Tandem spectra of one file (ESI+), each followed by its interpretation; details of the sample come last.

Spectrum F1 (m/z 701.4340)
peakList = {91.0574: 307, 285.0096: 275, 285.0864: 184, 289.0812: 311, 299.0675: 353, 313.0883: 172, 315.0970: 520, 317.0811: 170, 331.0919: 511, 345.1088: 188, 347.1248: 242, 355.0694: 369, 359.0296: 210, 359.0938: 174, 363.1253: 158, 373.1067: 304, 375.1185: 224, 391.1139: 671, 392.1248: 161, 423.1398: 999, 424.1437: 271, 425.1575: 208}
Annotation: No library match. Formula: undetermined. Observed at 365 s.

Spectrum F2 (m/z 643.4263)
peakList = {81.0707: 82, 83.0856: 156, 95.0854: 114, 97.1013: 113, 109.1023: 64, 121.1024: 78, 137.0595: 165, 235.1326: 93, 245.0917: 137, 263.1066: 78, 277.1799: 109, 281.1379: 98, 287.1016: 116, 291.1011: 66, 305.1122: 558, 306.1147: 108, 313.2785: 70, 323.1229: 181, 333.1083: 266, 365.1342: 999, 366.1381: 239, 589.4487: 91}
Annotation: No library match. Formula: undetermined. Fragments with one fitting formula: 97.1013 C7H13+, 95.0854 C7H11+, 83.0856 C6H11+, 81.0707 C6H9+. Observed at 362 s.

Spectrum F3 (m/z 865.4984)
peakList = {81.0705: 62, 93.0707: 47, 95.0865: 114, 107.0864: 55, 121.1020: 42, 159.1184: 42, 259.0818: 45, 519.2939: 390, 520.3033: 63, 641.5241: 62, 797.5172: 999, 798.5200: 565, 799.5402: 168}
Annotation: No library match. Formula: undetermined. Fragments with one fitting formula: 107.0864 C8H11+, 95.0865 C7H11+, 81.0705 C6H9+. Observed at 377 s.

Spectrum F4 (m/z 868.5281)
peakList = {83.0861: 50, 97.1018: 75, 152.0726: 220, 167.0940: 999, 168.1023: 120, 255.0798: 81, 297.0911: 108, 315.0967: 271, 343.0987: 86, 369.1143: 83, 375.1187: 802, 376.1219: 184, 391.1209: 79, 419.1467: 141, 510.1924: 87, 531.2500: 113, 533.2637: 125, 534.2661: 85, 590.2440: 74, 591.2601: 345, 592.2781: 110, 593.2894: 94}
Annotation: Tentative composition C55H70N3O6+. Another ion of the same compound would help confirm this. Estimated probability 0.61. Observed at 364 s.
Peak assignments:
83.0861 C6H11+
97.1018 C7H13+
167.0940 C9H13NO2+•
168.1023 C9H14NO2+
255.0798 C19H11O+
297.0911 C21H13O2+
315.0967 C16H15N2O5+
419.1467 C25H23O6+
510.1924 C31H28NO6+
533.2637 C31H37N2O6+
534.2661 C35H36NO4+
591.2601 C37H37NO6+•
592.2781 C36H38N3O5+
593.2894 C38H41O6+

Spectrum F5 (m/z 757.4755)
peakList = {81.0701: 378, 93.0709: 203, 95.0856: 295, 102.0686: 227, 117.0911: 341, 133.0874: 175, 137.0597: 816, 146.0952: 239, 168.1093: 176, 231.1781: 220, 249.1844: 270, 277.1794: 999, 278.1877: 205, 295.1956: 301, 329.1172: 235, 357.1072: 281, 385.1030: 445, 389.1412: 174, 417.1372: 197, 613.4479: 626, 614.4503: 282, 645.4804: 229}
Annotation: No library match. Formula: undetermined. Fragments with one fitting formula: 95.0856 C7H11+, 93.0709 C7H9+, 81.0701 C6H9+. Observed at 374 s.

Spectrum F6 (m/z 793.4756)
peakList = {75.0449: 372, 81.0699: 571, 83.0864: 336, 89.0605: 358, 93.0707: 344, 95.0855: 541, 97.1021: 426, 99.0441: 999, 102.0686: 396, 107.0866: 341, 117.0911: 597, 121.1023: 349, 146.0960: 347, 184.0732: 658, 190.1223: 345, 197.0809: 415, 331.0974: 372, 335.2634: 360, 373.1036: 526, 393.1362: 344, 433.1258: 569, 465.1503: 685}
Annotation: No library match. Formula: undetermined. Fragments with one fitting formula: 146.0960 C10H12N+, 107.0866 C8H11+, 97.1021 C7H13+, 95.0855 C7H11+, 93.0707 C7H9+, 89.0605 C4H9O2+, 83.0864 C6H11+, 81.0699 C6H9+, 75.0449 C3H7O2+. Observed at 361 s.

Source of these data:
Sample origin: Zea mays with Bacillus subtilis
Instrument: Q-Exactive
Preparation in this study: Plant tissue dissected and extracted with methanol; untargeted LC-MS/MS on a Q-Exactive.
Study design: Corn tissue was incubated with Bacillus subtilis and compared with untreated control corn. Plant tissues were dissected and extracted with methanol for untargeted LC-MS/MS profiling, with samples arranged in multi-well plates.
Material: corn plant tissue
Extract: methanol
Treatment: Bacillus subtilis inoculation
Project: Corn-Bacillus Interaction V
Repository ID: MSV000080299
